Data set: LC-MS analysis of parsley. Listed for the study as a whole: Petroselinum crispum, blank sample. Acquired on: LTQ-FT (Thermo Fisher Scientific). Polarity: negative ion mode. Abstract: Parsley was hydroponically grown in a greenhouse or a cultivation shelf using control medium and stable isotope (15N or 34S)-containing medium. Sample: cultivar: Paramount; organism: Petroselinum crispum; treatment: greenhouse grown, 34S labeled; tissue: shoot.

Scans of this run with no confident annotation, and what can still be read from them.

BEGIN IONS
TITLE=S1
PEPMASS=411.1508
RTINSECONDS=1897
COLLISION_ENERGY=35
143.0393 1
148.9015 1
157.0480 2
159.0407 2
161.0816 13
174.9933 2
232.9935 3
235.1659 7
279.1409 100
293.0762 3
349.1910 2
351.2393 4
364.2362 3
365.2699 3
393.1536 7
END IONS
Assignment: Ion formula C16H27O12-; adduct and structure open. A better scan would help confirm this. Much of the strong signal is not assigned to this ion. The spectrum may be mixed.

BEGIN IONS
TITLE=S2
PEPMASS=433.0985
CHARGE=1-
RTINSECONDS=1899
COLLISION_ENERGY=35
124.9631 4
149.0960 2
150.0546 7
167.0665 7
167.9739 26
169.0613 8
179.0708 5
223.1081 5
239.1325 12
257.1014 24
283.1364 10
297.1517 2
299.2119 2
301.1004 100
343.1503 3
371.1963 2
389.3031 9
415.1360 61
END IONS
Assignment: Ion formula C17H21O13-; adduct and structure open. A better scan would help confirm this. Much of the strong signal is not assigned to this ion.

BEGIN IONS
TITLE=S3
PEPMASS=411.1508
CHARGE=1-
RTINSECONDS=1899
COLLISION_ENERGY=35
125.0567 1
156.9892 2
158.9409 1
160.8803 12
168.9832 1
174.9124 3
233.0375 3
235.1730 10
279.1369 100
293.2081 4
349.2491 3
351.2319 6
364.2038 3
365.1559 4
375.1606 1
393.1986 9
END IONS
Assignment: Ion formula C16H27O12-; adduct and structure open. A better scan would help confirm this. Much of the strong signal is not assigned to this ion.

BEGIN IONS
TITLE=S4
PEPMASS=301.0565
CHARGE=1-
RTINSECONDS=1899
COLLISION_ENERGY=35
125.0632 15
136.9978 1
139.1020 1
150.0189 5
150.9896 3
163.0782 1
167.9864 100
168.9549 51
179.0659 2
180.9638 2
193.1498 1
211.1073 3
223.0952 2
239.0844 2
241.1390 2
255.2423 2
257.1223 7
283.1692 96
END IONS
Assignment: Ion formula C12H13O9-; adduct and structure open. A better scan would help confirm this. Much of the strong signal is not assigned to this ion.

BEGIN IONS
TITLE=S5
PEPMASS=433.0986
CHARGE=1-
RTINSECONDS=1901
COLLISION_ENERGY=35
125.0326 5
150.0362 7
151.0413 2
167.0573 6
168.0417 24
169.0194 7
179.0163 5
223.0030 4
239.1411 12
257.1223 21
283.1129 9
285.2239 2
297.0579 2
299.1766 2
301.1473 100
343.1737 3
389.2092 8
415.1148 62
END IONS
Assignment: Ion formula C17H21O13-; adduct and structure open. A better scan would help confirm this. Much of the strong signal is not assigned to this ion.

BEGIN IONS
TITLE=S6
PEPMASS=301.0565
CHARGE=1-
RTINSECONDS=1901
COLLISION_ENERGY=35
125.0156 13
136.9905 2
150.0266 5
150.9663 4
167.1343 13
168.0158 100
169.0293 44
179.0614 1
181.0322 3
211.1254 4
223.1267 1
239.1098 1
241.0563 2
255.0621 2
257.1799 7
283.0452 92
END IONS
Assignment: C12H13O9-; most likely C12H14O9 as [M-H]-. No structure assigned. A better scan would help confirm this. Estimated probability 0.92.
Peak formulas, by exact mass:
  m/z 283.0452 C12H11O8- loss of H2O
Possible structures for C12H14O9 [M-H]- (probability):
  O=C(O)c1cc(OC2OCC(O)C(O)C2O)cc(O)c1O (in silico): 0.08
  O=C(O)c1c(O)ccc(OC2OCC(O)C(O)C2O)c1O (in silico): 0.03
  not listed: 0.89

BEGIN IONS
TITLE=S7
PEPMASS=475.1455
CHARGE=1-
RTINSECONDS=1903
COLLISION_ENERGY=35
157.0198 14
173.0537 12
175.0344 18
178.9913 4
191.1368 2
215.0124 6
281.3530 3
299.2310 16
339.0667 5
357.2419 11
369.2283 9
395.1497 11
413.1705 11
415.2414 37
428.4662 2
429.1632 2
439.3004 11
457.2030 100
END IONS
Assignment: Ion formula C20H27O13-; adduct and structure open. A better scan would help confirm this. Much of the strong signal is not assigned to this ion.

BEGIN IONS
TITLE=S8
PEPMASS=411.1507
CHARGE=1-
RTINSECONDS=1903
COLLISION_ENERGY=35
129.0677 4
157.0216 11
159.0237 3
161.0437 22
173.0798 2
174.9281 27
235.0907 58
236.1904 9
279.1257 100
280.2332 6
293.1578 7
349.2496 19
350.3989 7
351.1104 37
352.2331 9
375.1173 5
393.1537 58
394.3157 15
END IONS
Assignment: Ion formula C16H27O12-; adduct and structure open. A better scan would help confirm this. Much of the strong signal is not assigned to this ion.

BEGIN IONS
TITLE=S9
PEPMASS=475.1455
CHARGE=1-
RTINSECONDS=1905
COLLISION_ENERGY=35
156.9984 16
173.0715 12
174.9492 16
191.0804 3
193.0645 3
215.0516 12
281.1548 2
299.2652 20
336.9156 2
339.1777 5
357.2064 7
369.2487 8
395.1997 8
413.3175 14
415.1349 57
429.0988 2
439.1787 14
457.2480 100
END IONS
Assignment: Ion formula C20H27O13-; adduct and structure open. A better scan would help confirm this. Much of the strong signal is not assigned to this ion.

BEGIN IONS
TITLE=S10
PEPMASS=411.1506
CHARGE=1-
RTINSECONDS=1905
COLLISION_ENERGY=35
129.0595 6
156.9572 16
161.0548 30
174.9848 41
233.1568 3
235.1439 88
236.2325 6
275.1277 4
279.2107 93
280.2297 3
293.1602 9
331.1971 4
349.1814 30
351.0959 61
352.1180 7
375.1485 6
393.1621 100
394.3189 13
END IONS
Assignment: Ion formula probably C16H27O12-. A better scan would help confirm this. Much of the strong signal is not assigned to this ion.

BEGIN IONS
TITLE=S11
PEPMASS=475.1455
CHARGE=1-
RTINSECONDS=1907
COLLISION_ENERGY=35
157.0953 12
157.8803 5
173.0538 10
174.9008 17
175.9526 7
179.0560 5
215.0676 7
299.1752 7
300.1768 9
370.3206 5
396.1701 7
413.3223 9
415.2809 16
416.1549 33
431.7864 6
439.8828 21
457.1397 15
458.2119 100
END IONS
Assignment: Ion formula C20H27O13-; adduct and structure open. A better scan would help confirm this. Much of the strong signal is not assigned to this ion.

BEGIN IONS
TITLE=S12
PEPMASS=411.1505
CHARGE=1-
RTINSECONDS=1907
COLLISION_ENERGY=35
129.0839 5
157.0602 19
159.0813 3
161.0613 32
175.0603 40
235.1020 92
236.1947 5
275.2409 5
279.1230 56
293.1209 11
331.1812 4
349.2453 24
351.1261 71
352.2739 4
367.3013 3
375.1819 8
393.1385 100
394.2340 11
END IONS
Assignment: Ion formula probably C16H27O12-. Estimated probability 0.81.
Peak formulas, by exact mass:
  m/z 161.0613 C10H9O2-
  m/z 175.0603 C7H11O5-
  m/z 279.1230 C15H19O5- loss of CH8O7
  m/z 393.1385 C16H25O11- loss of H2O

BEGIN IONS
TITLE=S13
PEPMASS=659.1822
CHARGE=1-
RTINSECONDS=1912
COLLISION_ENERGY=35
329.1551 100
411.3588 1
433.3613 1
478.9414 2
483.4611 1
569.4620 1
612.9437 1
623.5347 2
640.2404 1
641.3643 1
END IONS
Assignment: Ion formula probably C28H35O18-. Estimated probability 0.80.
Peak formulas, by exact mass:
  m/z 329.1551 C23H21O2-
Possible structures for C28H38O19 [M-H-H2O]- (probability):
  Sucrose octaacetate, CC(=O)OCC1OC(OC2(COC(C)=O)OC(COC(C)=O)C(OC(C)=O)C2OC(C)=O)C(OC(C)=O)C(OC(C)=O)C1OC(C)=O: 0.29
  not listed: 0.71

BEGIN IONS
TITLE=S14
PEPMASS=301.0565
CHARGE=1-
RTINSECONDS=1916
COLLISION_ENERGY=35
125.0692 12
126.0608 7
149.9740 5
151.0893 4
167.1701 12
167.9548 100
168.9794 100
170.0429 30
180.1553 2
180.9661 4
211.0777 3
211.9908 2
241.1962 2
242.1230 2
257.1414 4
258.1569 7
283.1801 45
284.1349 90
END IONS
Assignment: Ion formula C12H13O9-; adduct and structure open. A better scan would help confirm this.

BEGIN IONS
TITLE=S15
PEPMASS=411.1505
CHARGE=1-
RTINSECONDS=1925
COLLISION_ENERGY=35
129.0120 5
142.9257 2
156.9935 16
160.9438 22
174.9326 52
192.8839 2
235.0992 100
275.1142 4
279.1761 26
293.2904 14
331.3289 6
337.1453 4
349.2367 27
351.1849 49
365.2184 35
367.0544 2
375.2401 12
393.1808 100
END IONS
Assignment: Ion formula C16H27O12-; adduct and structure open. A better scan would help confirm this. Much of the strong signal is not assigned to this ion.

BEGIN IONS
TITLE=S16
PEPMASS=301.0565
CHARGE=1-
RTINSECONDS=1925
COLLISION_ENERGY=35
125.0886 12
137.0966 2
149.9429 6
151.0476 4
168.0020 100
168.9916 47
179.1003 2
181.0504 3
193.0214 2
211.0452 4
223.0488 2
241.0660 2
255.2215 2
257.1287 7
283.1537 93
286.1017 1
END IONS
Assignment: Ion formula C12H13O9-; adduct and structure open. A better scan would help confirm this. Much of the strong signal is not assigned to this ion.

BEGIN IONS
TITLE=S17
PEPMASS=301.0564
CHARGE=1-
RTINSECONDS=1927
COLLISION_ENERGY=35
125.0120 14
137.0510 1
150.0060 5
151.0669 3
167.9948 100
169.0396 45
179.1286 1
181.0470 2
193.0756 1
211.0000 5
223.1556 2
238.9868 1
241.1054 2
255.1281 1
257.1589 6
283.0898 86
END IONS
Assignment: Ion formula C12H13O9-; adduct and structure open. A better scan would help confirm this. Much of the strong signal is not assigned to this ion.

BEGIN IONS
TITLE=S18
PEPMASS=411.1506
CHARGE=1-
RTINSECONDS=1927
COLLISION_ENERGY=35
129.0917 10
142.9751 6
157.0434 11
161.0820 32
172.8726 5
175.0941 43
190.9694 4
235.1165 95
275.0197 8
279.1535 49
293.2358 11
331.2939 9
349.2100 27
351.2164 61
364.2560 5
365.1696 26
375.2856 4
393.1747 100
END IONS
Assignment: Ion formula C16H27O12-; adduct and structure open. A better scan would help confirm this. Much of the strong signal is not assigned to this ion.

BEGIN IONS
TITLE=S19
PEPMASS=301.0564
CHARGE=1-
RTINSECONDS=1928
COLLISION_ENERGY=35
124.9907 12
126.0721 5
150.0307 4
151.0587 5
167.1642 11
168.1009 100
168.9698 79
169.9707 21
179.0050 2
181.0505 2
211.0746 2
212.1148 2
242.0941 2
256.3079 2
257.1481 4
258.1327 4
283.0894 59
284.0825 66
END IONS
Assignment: Ion formula C12H13O9-; adduct and structure open. A better scan would help confirm this. Much of the strong signal is not assigned to this ion.

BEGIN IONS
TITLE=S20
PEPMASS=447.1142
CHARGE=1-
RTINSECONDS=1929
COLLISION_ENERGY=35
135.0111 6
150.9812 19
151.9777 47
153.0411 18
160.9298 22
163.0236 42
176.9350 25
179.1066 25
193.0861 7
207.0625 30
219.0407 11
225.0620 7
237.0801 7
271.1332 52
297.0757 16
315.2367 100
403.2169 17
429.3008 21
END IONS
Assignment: Ion formula C18H23O13-; adduct and structure open. A better scan would help confirm this. Much of the strong signal is not assigned to this ion.

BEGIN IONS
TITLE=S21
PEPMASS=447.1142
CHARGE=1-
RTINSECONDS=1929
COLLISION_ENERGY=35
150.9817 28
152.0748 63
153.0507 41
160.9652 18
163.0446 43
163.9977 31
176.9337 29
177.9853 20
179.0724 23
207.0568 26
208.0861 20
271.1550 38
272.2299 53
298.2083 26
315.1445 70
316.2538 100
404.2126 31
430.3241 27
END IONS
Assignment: Ion formula C18H23O13-; adduct and structure open. A better scan would help confirm this. Much of the strong signal is not assigned to this ion.

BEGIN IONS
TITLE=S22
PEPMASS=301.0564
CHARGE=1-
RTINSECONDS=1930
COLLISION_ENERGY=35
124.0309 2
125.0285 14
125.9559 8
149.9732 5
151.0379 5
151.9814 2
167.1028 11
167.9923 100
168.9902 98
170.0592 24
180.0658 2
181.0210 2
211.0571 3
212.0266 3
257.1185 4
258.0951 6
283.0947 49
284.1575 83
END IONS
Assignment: Ion formula C12H13O9-; adduct and structure open. A better scan would help confirm this. Much of the strong signal is not assigned to this ion.

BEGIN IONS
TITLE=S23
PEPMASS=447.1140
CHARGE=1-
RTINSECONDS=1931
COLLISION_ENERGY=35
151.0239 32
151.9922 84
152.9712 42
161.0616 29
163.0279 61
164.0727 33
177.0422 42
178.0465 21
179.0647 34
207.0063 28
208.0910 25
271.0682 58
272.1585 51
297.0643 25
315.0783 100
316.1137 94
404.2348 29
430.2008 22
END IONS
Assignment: Ion formula C18H23O13-; adduct and structure open. A better scan would help confirm this. Much of the strong signal is not assigned to this ion.

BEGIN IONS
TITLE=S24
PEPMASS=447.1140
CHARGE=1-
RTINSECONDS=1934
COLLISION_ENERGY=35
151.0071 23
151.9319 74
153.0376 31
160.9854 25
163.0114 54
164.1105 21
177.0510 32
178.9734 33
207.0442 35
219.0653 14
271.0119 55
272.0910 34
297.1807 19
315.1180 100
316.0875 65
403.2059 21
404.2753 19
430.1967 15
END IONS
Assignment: Ion formula C18H23O13-; adduct and structure open. A better scan would help confirm this. Much of the strong signal is not assigned to this ion.

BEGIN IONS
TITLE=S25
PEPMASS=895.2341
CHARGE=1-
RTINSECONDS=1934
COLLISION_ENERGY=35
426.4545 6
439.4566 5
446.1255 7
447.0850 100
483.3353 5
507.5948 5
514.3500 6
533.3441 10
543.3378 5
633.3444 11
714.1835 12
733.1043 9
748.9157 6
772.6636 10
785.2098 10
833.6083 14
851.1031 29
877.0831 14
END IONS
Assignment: Ion formula probably C36H47O26-. Another ion of the same compound would help confirm this. Estimated probability 0.62.
Peak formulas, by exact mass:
  m/z 447.0850 C10H23O19-
